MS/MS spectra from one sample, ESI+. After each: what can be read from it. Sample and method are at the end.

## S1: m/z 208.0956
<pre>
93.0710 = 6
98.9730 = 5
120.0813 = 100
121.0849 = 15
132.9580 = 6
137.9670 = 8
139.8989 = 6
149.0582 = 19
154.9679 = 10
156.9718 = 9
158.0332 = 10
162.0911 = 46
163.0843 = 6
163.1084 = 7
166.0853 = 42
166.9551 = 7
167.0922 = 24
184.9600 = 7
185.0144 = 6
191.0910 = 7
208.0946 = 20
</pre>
The ion is C11H14NO3+. This scan alone may not settle the call. (p = 0.97). Eluted at 2.7 min.
Annotated peaks: 208.0946: C11H14NO3+ (precursor); 166.0853: C9H12NO2+ (C2H2O lost); 162.0911: C10H12NO+ (CH2O2 lost); 149.0582: C9H9O2+ (C2H5NO lost)

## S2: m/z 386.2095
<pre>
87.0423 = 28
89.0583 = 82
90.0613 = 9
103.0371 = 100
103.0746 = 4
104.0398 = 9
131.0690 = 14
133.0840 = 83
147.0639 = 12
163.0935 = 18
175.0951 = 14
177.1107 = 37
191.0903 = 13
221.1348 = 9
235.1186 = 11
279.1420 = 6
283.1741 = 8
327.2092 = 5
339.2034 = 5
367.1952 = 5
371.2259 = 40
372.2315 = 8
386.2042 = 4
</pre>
Probably not a sample metabolite as such: magnesium adduct ion, MgC13H34N2O9+. (p = 0.74). Eluted at 2.5 min.

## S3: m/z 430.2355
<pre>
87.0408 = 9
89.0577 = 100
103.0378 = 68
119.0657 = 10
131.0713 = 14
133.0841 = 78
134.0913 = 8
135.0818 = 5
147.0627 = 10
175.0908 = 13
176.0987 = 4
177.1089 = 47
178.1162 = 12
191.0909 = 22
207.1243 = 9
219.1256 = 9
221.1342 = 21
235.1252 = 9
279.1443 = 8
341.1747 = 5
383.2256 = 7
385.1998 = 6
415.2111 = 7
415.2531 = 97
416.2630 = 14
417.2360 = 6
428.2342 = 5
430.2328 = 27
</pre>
Low-mass fragments fit 103.0378 C4H7O3+, 89.0577 C4H9O2+. Eluted at 2.7 min.

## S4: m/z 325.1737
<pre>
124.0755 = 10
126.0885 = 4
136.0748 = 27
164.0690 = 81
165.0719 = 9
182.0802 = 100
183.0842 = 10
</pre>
Tentative composition C16H25N2O5+. This scan alone may not settle the call. (p = 0.90). Eluted at 2.8 min.
Annotated peaks: 182.0802: C9H12NO3+; 164.0690: C9H10NO2+; 136.0748: C8H10NO+; 124.0755: C7H10NO+

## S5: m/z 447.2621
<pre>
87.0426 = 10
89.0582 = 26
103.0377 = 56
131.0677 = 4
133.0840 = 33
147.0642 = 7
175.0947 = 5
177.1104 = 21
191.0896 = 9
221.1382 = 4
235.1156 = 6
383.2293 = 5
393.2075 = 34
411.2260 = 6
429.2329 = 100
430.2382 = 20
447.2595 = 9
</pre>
Low-mass fragments fit 103.0377 C4H7O3+, 89.0582 C4H9O2+, 87.0426 C4H7O2+. Eluted at 2.7 min.

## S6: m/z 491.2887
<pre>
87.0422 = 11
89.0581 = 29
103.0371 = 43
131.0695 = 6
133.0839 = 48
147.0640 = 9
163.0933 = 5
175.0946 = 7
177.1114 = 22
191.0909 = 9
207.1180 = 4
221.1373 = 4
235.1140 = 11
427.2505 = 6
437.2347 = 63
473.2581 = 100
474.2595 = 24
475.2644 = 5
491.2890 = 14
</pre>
Tentative composition C28H44O5P+. The call may need more than this one scan. Much of the strong signal is not assigned to this ion. Eluted at 2.7 min.

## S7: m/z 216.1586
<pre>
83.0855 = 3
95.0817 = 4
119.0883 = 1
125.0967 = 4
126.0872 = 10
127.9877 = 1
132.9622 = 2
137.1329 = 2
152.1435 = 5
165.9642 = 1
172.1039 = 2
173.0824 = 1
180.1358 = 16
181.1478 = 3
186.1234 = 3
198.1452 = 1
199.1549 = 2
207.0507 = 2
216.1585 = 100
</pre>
The ion is C11H22NO3+. This scan alone may not settle the call. Eluted at 2.7 min.

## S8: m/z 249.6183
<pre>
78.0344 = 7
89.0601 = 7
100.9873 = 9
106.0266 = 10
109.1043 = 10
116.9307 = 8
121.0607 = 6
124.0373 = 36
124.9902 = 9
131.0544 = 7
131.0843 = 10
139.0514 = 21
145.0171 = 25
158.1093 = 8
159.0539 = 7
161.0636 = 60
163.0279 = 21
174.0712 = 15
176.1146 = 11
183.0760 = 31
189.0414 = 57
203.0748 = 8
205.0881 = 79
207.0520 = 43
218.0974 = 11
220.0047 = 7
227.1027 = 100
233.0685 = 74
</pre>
Unassigned. Eluted at 2.7 min.

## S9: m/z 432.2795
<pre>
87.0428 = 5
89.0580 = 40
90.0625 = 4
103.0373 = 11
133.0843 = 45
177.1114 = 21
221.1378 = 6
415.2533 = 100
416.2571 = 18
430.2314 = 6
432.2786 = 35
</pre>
[M+NH4]+ of C18H38O10, probably Nonaethylene glycol, OCCOCCOCCOCCOCCOCCOCCOCCOCCO. Class: Organooxygen compounds. (p = 0.86). Eluted at 2.6 min.
Candidates for C18H38O10 [M+NH4]+, with the chance of each: Nonaethylene glycol, OCCOCCOCCOCCOCCOCCOCCOCCOCCO 0.86; none of these 0.14
Annotated peaks: 432.2786: C18H42NO10+ (precursor); 415.2533: C18H39O10+ (NH3 lost); 221.1378: C10H21O5+ (*CCOCCOCCOCCOCCO); 177.1114: C8H17O4+ (*CCOCCOCCOCCO); 133.0843: C6H13O3+ (*CCOCCOCCO); 103.0373: C4H7O3+; 89.0580: C4H9O2+ (*CCOCCO); 87.0428: C4H7O2+

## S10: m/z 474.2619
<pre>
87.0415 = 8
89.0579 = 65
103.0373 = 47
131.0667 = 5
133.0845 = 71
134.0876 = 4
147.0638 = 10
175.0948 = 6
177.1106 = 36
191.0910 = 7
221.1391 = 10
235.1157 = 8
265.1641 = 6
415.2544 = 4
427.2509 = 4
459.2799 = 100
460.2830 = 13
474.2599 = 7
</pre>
Low-mass fragments fit 103.0373 C4H7O3+, 89.0579 C4H9O2+. Eluted at 2.7 min.

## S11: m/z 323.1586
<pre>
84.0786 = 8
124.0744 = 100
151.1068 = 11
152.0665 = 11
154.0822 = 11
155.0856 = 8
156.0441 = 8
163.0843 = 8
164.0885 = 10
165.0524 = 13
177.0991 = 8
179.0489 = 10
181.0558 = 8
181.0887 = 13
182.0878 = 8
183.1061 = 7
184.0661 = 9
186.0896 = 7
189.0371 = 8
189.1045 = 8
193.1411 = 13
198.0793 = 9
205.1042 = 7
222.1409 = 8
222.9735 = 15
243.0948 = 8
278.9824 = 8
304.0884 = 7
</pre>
Tentative composition C16H23N2O5+. This scan alone may not settle the call. (p = 0.79). Eluted at 2.6 min.
Annotated peaks: 243.0948: C10H15N2O5+ (C6H8 lost); 205.1042: C9H17O5+; 186.0896: C12H12NO+; 179.0489: C13H7O+; 165.0524: C9H9O3+; 163.0843: C9H11N2O+; 156.0441: C10H6NO+; 151.1068: C5H15N2O3+; 124.0744: C7H10NO+

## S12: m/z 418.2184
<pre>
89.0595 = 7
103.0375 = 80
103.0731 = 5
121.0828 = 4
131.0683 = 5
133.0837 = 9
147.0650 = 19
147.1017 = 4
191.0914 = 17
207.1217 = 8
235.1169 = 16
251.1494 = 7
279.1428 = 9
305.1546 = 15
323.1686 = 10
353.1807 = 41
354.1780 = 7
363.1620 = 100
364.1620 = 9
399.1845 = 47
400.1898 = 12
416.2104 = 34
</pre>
Low-mass fragments fit 103.0375 C4H7O3+, 89.0595 C4H9O2+. Eluted at 2.6 min.

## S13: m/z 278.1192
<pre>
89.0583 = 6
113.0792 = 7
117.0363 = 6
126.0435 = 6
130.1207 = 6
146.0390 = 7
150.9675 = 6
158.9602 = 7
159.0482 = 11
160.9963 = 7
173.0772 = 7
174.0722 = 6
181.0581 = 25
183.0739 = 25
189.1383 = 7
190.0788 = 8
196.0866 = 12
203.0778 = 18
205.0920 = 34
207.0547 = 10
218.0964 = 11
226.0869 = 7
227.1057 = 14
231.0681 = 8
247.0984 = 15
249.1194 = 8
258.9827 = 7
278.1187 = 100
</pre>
Mass differences fit C2H4O2 to 218.0964. Low-mass fragments fit 89.0583 C4H9O2+. Eluted at 2.9 min.

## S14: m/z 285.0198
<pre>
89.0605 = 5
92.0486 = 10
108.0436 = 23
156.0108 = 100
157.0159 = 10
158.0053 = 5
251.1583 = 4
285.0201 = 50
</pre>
[M+H]+ of C10H9ClN4O2S, probably Sulfachloropyridazine, Nc1ccc(S(=O)(=O)Nc2ccc(Cl)nn2)cc1. Class: Benzene and substituted derivatives. (p = 0.87). Eluted at 2.8 min.
Candidates for C10H9ClN4O2S [M+H]+, with the chance of each: Sulfachloropyridazine, Nc1ccc(S(=O)(=O)Nc2ccc(Cl)nn2)cc1 0.87; Sulfaclozine, Nc1ccc(S(=O)(=O)Nc2cncc(Cl)n2)cc1 0.04; none of these 0.09
Annotated peaks: 285.0201: C10H10ClN4O2S+ (precursor); 156.0108: C6H6NO2S+ (*S(=O)(=O)c1ccc(N)cc1); 108.0436: C6H6NO+; 92.0486: C6H6N+ (*c1ccc(N)cc1)

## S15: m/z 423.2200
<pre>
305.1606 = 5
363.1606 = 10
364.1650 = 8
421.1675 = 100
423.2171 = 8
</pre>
Tentative composition C26H32ClN2O+. This scan alone may not settle the call. Much of the strong signal is not assigned to this ion. Eluted at 2.6 min.

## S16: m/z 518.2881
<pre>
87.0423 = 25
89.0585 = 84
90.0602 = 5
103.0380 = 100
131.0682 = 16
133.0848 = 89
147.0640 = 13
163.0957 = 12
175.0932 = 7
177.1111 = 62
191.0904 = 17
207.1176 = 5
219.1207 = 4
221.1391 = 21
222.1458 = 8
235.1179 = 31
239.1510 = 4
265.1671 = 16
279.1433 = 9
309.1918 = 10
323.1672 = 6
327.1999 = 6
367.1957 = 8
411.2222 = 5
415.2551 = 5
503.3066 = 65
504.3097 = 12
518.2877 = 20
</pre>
Low-mass fragments fit 103.0380 C4H7O3+, 89.0585 C4H9O2+, 87.0423 C4H7O2+. Eluted at 2.9 min.

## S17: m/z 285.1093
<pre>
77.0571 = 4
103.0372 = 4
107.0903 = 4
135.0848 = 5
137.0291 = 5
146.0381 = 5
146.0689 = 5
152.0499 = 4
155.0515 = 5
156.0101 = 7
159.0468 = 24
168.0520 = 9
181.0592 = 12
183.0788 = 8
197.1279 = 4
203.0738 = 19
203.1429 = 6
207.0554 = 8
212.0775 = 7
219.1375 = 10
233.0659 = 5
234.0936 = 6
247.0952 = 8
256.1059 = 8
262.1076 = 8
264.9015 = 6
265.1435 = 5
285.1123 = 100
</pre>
Low-mass fragments fit 103.0372 C4H7O3+. Eluted at 2.9 min.

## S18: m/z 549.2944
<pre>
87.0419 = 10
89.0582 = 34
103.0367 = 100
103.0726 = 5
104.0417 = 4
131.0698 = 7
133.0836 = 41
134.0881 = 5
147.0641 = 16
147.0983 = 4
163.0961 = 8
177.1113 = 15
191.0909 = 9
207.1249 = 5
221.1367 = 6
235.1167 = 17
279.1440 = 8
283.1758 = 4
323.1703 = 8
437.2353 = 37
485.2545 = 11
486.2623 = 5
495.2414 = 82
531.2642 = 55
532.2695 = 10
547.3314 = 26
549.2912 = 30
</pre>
Low-mass fragments fit 131.0698 C6H11O3+, 103.0367 C4H7O3+, 89.0582 C4H9O2+. Eluted at 2.9 min.

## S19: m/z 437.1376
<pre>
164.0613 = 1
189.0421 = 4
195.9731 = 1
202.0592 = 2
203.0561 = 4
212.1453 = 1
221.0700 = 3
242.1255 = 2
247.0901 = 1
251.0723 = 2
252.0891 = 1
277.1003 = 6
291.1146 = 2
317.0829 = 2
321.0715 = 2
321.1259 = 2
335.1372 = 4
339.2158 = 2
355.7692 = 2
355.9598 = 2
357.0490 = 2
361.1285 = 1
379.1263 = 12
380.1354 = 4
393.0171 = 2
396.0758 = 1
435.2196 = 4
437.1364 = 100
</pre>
Candidate ion formulas, none certain: C20H25N2O7S+ (79% of fragment height). Eluted at 2.6 min.

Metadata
Organism or sample type: Homo sapiens
Mass spectrometer: maXis
Study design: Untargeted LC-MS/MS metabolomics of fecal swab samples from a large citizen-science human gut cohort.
Material: feces
Extract: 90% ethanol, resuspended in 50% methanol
Clinical group: unhealthy (not otherwise specified)
Dataset: AmericanGut3K dataset
